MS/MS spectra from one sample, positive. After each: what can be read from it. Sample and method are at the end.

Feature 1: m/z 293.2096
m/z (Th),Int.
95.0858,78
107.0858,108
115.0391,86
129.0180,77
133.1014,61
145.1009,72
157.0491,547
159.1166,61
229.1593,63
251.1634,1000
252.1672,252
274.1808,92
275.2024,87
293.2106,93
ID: Ion formula probably C18H29O3+. Estimated probability 0.83. Observed at 520 s.
Possible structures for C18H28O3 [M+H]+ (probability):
  12,13(S)-EOTrE, CCC=CCC1OC1=CC=CCCCCCCCC(=O)O 4%
  FA 18:4+1O, CCC=CCC1C(=O)C=CC1CCCCCCCC(=O)O 4%
  Mueggelone, CCC=CCC1OC1C=CC1CCCCCCCC(=O)O1 3%
  not listed 89%
Peak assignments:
  293.2106: C18H29O3+ (precursor)
  251.1634: C15H23O3+
  229.1593: C16H21O+
  159.1166: C12H15+
  145.1009: C11H13+
  133.1014: C10H13+
  115.0391: C5H7O3+
  107.0858: C8H11+
  95.0858: C7H11+

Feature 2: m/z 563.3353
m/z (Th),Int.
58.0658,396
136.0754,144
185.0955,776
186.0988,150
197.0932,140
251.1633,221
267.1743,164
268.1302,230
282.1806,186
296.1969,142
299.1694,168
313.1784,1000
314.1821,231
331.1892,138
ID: Small ions: 136.0754 C8H10NO+, 58.0658 C3H8N+. Observed at 521 s.

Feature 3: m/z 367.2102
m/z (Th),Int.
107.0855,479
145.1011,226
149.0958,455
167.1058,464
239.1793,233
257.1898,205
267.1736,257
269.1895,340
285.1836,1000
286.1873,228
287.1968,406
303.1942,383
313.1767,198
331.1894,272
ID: Ion C20H31O6+, likely [M+H]+ of C20H30O6; structure open. Estimated probability 0.80. Observed at 522 s.
Peak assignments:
  331.1894: C20H27O4+
  303.1942: C19H27O3+
  285.1836: C19H25O2+
  269.1895: C19H25O+
  267.1736: C19H23O+
  257.1898: C18H25O+
  239.1793: C18H23+
  167.1058: C10H15O2+
  149.0958: C10H13O+
  145.1011: C11H13+
  107.0855: C8H11+

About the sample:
The study covers: Bacteria, Fungi
Instrument: Q Exactive Plus
Material: building material coupon swab
Setting: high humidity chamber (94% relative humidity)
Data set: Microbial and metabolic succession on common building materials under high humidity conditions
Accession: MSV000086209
